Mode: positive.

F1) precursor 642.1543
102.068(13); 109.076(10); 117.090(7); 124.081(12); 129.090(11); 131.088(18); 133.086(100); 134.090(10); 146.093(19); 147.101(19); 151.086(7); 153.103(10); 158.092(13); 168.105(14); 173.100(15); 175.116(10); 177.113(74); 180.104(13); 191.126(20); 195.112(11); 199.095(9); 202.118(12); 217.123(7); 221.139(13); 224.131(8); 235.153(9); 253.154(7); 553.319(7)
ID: Small ions: 158.092 C6H12N3O2+, 153.103 C8H13N2O+, 109.076 C6H9N2+. RT 414 s.

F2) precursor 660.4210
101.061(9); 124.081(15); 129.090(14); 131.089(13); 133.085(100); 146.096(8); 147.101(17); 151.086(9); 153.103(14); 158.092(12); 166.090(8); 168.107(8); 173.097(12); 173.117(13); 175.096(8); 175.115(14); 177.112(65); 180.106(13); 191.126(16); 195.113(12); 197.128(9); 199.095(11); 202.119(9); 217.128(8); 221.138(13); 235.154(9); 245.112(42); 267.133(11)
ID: Small ions: 153.103 C8H13N2O+. RT 414 s.

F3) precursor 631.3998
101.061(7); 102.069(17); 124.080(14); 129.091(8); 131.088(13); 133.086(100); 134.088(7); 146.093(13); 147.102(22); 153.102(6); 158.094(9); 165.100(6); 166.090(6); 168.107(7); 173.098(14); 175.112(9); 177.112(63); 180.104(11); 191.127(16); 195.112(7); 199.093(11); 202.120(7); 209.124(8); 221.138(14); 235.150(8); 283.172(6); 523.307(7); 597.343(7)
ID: Small ions: 147.102 C7H15O3+, 101.061 C5H9O2+. RT 415 s.

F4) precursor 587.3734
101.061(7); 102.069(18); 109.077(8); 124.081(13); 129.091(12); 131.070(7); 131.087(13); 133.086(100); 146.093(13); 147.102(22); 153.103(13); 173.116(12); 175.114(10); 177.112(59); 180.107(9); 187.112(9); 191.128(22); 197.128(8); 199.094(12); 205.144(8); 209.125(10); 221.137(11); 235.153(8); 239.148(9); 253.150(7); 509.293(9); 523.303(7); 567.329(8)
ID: Small ions: 153.103 C8H13N2O+, 109.077 C6H9N2+, 101.061 C5H9O2+. RT 417 s.

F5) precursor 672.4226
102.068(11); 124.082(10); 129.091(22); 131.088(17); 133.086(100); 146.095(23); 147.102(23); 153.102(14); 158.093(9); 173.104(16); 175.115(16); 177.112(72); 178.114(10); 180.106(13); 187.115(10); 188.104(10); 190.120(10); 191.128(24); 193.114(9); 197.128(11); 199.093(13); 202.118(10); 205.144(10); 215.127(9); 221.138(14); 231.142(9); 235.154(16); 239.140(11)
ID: Small ions: 147.102 C7H15O3+. RT 420 s.

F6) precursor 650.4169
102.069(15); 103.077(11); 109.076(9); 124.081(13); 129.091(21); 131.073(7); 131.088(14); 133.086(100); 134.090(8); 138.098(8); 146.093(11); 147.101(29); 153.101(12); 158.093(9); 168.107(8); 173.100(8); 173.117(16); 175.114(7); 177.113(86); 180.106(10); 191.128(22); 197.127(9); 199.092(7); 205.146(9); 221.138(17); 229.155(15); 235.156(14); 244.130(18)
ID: Small ions: 109.076 C6H9N2+. RT 421 s.

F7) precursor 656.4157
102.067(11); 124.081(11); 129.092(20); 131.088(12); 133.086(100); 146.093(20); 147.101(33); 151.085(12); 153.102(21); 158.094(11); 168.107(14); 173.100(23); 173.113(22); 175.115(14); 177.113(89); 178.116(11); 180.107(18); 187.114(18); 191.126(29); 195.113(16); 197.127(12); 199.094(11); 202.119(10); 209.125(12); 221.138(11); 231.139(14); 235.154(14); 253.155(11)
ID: Small ions: 133.086 C6H13O3+, 129.092 C7H13O2+. RT 422 s.

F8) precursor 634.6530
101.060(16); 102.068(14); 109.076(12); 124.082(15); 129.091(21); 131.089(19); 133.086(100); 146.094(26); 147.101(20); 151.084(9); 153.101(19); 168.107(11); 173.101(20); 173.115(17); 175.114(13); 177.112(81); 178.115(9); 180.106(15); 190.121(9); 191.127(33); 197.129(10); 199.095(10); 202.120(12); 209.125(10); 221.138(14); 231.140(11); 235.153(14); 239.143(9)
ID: Small ions: 109.076 C6H9N2+, 101.060 C5H9O2+. RT 422 s.

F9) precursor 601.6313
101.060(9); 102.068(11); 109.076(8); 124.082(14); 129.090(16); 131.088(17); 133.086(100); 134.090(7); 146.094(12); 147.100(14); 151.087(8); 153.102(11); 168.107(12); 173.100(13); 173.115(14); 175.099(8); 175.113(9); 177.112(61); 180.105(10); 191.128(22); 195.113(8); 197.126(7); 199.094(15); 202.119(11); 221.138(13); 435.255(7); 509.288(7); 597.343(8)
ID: Small ions: 109.076 C6H9N2+, 101.060 C5H9O2+. RT 423 s.

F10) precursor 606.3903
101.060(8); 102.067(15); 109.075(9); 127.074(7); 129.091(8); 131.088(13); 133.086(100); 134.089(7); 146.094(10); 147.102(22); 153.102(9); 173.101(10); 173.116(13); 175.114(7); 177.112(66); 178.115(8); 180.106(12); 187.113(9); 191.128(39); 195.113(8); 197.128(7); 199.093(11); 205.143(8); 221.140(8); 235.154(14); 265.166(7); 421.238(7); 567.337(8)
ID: Small ions: 147.102 C7H15O3+, 109.075 C6H9N2+, 101.060 C5H9O2+. RT 424 s.

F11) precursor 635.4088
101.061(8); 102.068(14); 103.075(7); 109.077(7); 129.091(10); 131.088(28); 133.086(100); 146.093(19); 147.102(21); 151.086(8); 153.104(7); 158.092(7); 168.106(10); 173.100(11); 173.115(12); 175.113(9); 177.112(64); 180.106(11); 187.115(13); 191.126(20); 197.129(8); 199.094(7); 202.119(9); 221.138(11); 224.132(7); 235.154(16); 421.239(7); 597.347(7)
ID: Small ions: 147.102 C7H15O3+, 109.077 C6H9N2+, 101.061 C5H9O2+. RT 424 s.

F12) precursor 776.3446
133.085(17) "C6H13O3+"; 136.076(18) "C8H10NO+"; 147.101(5) "C7H15O3+"; 159.076(22) "C6H11N2O3+"; 177.112(12) "C8H17O4+"; 191.127(5); 197.127(8); 203.102(100) "C8H15N2O4+"; 204.103(12); 225.124(15) "C11H17N2O3+"; 233.127(5); 294.142(5); 340.149(16); 365.182(4); 366.167(19); 367.171(5); 383.192(26); 384.195(7); 411.187(87); 412.191(19); 546.253(9); 574.251(10)
ID: C35H50N7O13+; most likely C35H49N7O13 as [M+H]+. No structure assigned. Likely class: Polypeptides. (p = 0.87). RT 425 s.

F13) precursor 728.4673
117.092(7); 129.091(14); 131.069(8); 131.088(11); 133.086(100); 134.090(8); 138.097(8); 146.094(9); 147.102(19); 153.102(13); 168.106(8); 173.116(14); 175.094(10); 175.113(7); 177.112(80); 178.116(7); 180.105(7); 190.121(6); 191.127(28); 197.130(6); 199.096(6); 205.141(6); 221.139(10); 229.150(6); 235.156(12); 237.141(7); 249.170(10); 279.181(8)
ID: Small ions: 117.092 C6H13O2+. RT 427 s.

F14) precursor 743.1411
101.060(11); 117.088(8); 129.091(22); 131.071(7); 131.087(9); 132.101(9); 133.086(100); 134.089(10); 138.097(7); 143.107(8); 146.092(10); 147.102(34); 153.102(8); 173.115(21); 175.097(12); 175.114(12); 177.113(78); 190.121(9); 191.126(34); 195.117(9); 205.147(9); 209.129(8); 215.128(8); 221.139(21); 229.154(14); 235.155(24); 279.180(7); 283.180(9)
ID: Small ions: 147.102 C7H15O3+, 131.071 C6H11O3+. RT 427 s.

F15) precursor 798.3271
133.085(11); 147.103(3); 177.112(7); 229.155(2); 362.128(3); 372.154(3); 397.176(2); 433.169(2); 441.176(4); 459.184(58); 460.189(13); 461.192(3); 528.202(4); 529.206(3); 556.195(3); 574.212(11); 575.221(3); 711.298(5); 712.290(3); 780.314(5) "C35H47N7NaO12+ (H2O lost)"; 798.328(100) "C35H49N7NaO13+ (precursor)"
ID: C35H49N7NaO13+; most likely C35H49N7O13 as [M+Na]+. No structure assigned. Another ion of the same compound would help confirm this. (p = 0.85). RT 428 s.

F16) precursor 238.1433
109.065(5) "C7H9O+"; 136.112(14) "C9H14N+"; 137.095(6) "C9H13O+"; 148.075(8) "C9H10NO+ (C4H10O2 lost)"; 178.122(100) "C11H16NO+ (C2H4O2 lost)"; 179.126(14); 238.145(9) "C13H20NO3+ (precursor)"
ID: C13H20NO3+; most likely C13H19NO3 as [M+H]+. No structure assigned. (p = 0.85). RT 430 s.

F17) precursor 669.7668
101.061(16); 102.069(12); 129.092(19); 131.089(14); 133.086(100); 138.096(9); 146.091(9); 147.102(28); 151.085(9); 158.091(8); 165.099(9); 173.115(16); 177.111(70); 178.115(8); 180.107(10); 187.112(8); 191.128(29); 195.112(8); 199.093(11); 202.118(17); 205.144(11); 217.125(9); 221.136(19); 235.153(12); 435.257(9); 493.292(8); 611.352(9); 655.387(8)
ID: Small ions: 146.091 C5H12N3O2+, 129.092 C7H13O2+, 101.061 C5H9O2+. RT 430 s.

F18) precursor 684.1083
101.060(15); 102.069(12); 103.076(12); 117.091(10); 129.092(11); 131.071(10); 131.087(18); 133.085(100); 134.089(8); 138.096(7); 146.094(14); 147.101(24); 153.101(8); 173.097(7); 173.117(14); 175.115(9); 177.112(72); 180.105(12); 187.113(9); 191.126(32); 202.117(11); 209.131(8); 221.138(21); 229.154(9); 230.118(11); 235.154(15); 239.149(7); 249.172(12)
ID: Small ions: 129.092 C7H13O2+, 103.076 C5H11O2+, 101.060 C5H9O2+. RT 430 s.

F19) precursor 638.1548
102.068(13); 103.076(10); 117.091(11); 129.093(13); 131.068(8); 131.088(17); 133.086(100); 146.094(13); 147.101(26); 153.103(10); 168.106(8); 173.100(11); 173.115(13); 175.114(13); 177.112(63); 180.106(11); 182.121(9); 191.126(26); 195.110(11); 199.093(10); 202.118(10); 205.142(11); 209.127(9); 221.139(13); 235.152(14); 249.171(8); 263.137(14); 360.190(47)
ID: Small ions: 153.103 C8H13N2O+, 103.076 C5H11O2+. RT 431 s.

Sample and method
MS platform: maXis
Run details: medium: BHI with XAD16; method: C18 reversed phase, maXis Q-TOF, ESI positive; run type: medium control; extract: methanol-water (4:1)
Project: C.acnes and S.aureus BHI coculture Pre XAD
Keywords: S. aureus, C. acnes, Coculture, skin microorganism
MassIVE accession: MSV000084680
